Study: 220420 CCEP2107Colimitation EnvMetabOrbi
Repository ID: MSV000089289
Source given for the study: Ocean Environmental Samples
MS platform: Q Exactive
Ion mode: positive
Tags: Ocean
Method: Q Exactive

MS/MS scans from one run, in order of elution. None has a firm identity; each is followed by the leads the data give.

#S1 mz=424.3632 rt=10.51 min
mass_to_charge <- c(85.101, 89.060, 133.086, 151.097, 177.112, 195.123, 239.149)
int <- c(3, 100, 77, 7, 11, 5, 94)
label <- c(NA, NA, NA, "C6H15O4+", NA, "C8H19O5+", "C10H23O6+")
Call: Likely Laureth-5, CCCCCCCCCCCCOCCOCCOCCOCCOCCO or a close isomer (C22H46O6, [M+NH4]+).
Possible structures for C22H46O6 [M+NH4]+ (probability): Laureth-5, CCCCCCCCCCCCOCCOCCOCCOCCOCCO 49% | CCCCCCCCCCC(C)OCCOCCOCCOCCOCCO 17% | CCCCCCCCCC(CC)OCCOCCOCCOCCOCCO 9% | CCCCCCCC(CCCC)OCCOCCOCCOCCOCCO 4% | other 21%

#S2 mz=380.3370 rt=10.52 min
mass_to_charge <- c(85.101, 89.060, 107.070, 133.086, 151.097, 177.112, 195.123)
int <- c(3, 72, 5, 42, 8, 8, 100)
label <- c(NA, NA, "C4H11O3+", NA, "C6H15O4+", NA, "C8H19O5+")
Call: [M+NH4]+ of C20H42O5; a weak lead is 3,6,9,12-Tetraoxatetracosan-1-ol, CCCCCCCCCCCCOCCOCCOCCOCCO or something close to it. Class: Organooxygen compounds.
Possible structures for C20H42O5 [M+NH4]+ (probability): 3,6,9,12-Tetraoxatetracosan-1-ol, CCCCCCCCCCCCOCCOCCOCCOCCO 69% | 2-[2-[2-(2-dodecan-2-yloxyethoxy)ethoxy]ethoxy]ethanol, CCCCCCCCCCC(C)OCCOCCOCCOCCO 9% | 2-[2-[2-(2-dodecan-3-yloxyethoxy)ethoxy]ethoxy]ethanol, CCCCCCCCCC(CC)OCCOCCOCCOCCO 6% | other 16%

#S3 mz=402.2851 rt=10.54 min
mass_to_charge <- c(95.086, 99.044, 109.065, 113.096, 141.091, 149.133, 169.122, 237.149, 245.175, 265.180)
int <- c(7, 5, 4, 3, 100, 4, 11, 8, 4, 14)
label <- c("C7H11+", "C5H7O2+", NA, NA, "C8H13O2+", "C11H17+", "C10H17O2+", NA, "C13H25O4+", NA)
Call: Likely formula C21H36O6 ([M+NH4]+, ion C21H40NO6+).

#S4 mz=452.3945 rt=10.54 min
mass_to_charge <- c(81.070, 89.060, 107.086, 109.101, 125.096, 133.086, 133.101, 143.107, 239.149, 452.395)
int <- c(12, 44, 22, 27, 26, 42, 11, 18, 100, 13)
label <- c("C6H9+", NA, "C8H11+", "C8H13+", "C8H13O+", NA, "C10H13+", "C8H15O2+", "C10H23O6+", "precursor")
Call: Likely formula C24H50O6 ([M+NH4]+, ion C24H54NO6+).

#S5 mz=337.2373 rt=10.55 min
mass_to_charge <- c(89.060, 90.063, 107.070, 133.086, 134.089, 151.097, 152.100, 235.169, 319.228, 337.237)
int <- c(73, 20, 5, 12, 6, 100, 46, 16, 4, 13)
label <- c(NA, NA, "C4H11O3+", NA, NA, "C6H15O4+", NA, "C15H23O2+", NA, "precursor")
Call: Likely formula C20H32O4 ([M+H]+, ion C20H33O4+).

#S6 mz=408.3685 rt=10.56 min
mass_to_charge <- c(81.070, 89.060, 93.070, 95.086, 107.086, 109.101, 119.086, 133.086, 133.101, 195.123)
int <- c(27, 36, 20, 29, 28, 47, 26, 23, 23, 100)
label <- c("C6H9+", NA, "C7H9+", "C7H11+", "C8H11+", "C8H13+", "C9H11+", NA, "C10H13+", "C8H19O5+")
Call: [M+NH4]+ of C22H46O5; a weak lead is 2-[2-[2-(2-tetradecoxyethoxy)ethoxy]ethoxy]ethanol, CCCCCCCCCCCCCCOCCOCCOCCOCCO or something close to it. Class: Organooxygen compounds. This scan alone may not settle the call.
Possible structures for C22H46O5 [M+NH4]+ (probability): 2-[2-[2-(2-tetradecoxyethoxy)ethoxy]ethoxy]ethanol, CCCCCCCCCCCCCCOCCOCCOCCOCCO 59% | other 41%

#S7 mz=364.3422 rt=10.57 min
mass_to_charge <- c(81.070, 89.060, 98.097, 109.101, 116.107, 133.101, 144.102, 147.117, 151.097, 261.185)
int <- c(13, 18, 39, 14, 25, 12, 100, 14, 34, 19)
label <- c("C6H9+", NA, NA, "C8H13+", NA, "C10H13+", NA, "C11H15+", "C6H15O4+", NA)
Call: Tentative composition C20H46NO4+. This scan alone may not settle the call.

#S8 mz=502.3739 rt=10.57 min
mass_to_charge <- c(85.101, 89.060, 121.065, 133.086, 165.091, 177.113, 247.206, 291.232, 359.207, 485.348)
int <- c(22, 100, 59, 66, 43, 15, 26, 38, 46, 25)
label <- c("C6H13+", NA, "C8H9O+", NA, "C10H13O2+", NA, "C17H27O+", NA, "C18H31O7+", "C27H49O7+ (NH3 lost)")
Call: [M+NH4]+ of C27H48O7; a weak lead is CCCCCCCCCc1ccc(OCCOCCOCCOCCOCCOCCO)cc1 or something close to it.
Possible structures for C27H48O7 [M+NH4]+ (probability): CCCCCCC(C)(C)c1ccc(OCCOCCOCCOCCOCCOCCO)cc1 21% | CCCCCCCCCc1ccc(OCCOCCOCCOCCOCCOCCO)cc1 14% | other 65%
